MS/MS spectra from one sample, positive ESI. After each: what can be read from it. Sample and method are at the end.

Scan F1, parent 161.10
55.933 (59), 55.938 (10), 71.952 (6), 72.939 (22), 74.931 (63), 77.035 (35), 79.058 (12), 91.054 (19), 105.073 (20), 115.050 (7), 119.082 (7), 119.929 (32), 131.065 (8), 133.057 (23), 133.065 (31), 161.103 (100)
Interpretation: Likely inorganic or metal-containing ion. A better scan would help confirm this. Confidence 0.78. It comes off at 9.1 min.

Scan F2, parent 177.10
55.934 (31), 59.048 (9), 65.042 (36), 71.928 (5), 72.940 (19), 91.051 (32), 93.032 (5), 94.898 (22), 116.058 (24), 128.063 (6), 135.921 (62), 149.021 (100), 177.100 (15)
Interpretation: Likely inorganic or metal-containing ion. A better scan would help confirm this. Confidence 0.78. It comes off at 9.1 min.

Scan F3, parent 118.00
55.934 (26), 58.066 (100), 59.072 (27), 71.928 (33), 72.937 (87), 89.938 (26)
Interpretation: Likely inorganic or metal-containing ion. Confidence 0.80. It comes off at 9.1 min.

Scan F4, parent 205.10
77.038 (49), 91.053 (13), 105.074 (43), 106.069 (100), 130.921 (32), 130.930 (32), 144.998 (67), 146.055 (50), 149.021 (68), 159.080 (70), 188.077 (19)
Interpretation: By mass alone: 77.038 C6H5+. The spectrum may be mixed. It comes off at 9.1 min.

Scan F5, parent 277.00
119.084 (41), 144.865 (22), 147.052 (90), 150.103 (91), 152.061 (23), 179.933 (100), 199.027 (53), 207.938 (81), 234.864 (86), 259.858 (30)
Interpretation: Likely inorganic or metal-containing ion. A better scan would help confirm this. Confidence 0.78. It comes off at 9.1 min.

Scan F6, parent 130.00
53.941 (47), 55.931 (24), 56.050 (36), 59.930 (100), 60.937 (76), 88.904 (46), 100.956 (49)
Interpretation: Likely inorganic or metal-containing ion. Confidence 0.80. It comes off at 9.1 min.

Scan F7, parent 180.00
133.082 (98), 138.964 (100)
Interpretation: Likely inorganic or metal-containing ion. A better scan would help confirm this. Confidence 0.78. It comes off at 9.1 min.

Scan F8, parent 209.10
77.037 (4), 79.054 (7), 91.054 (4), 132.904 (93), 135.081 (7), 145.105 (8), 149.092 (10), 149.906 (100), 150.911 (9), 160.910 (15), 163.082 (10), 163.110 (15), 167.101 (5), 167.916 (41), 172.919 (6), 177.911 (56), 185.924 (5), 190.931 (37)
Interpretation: Likely inorganic or metal-containing ion. Confidence 0.80. It comes off at 9.1 min.

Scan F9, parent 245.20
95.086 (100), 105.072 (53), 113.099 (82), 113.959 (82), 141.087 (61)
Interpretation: Likely inorganic or metal-containing ion. A better scan would help confirm this. Confidence 0.78. It comes off at 9.1 min.

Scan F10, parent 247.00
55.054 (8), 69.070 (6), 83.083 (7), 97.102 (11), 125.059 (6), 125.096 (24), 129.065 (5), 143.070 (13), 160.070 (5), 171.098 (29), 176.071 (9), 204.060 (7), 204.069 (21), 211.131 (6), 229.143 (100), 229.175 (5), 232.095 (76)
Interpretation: By mass alone: 55.054 C4H7+. It comes off at 9.1 min.

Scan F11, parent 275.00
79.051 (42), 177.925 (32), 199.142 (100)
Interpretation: Likely inorganic or metal-containing ion. A better scan would help confirm this. Confidence 0.78. It comes off at 9.1 min.

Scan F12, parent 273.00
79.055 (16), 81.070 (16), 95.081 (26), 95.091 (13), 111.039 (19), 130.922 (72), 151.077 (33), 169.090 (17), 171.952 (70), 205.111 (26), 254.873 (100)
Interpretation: Likely inorganic or metal-containing ion. A better scan would help confirm this. Confidence 0.78. It comes off at 9.1 min.

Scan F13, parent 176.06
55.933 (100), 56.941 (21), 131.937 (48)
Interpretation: Likely inorganic or metal-containing ion. A better scan would help confirm this. Confidence 0.78. It comes off at 9.1 min.

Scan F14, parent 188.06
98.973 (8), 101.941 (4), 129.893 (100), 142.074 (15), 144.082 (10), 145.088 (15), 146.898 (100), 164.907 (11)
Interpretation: Likely inorganic or metal-containing ion. A better scan would help confirm this. Confidence 0.78. It comes off at 9.1 min.

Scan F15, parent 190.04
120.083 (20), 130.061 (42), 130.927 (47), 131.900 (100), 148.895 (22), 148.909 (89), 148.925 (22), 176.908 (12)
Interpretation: Likely inorganic or metal-containing ion. A better scan would help confirm this. Confidence 0.78. It comes off at 9.1 min.

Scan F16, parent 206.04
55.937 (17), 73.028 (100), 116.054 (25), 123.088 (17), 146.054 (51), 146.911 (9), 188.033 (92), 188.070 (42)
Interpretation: Likely inorganic or metal-containing ion. A better scan would help confirm this. Confidence 0.78. It comes off at 9.1 min.

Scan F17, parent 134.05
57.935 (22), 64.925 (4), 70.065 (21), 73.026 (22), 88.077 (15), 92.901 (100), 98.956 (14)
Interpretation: Likely inorganic or metal-containing ion. A better scan would help confirm this. Confidence 0.78. It comes off at 9.1 min.

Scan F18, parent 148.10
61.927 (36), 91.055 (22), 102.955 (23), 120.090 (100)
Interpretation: Likely inorganic or metal-containing ion. A better scan would help confirm this. Confidence 0.78. It comes off at 9.1 min.

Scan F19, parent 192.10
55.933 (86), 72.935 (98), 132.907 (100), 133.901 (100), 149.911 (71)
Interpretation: Likely inorganic or metal-containing ion. A better scan would help confirm this. Confidence 0.78. It comes off at 9.1 min.

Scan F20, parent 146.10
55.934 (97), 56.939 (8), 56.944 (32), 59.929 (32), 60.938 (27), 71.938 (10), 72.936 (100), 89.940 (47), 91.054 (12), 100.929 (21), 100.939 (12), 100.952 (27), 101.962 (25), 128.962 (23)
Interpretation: Likely inorganic or metal-containing ion. Confidence 0.80. It comes off at 9.1 min.

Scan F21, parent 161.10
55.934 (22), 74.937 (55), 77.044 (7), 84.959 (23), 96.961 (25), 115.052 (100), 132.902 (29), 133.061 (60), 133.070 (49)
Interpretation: Likely inorganic or metal-containing ion. A better scan would help confirm this. Confidence 0.78. It comes off at 9.1 min.

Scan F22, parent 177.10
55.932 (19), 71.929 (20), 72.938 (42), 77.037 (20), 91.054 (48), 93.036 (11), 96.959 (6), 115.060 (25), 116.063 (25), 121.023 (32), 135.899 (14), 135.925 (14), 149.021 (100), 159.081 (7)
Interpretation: Likely inorganic or metal-containing ion. A better scan would help confirm this. Confidence 0.78. It comes off at 9.1 min.

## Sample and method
Source: Mus musculus
MS platform: ABI Sciex 5600 TripleTOF
Study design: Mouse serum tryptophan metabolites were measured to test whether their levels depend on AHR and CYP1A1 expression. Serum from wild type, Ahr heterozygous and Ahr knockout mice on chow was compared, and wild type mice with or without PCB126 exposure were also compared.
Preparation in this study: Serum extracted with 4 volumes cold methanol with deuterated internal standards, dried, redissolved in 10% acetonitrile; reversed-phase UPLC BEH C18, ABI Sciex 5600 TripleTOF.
This injection: material: serum; genotype: Ahr heterozygous (Ahr+/-); treatment: none (chow diet); chromatography: Reversed phase; ACQUITY UPLC BEH C18 (100 x 2.1mm,1.7um)
Project: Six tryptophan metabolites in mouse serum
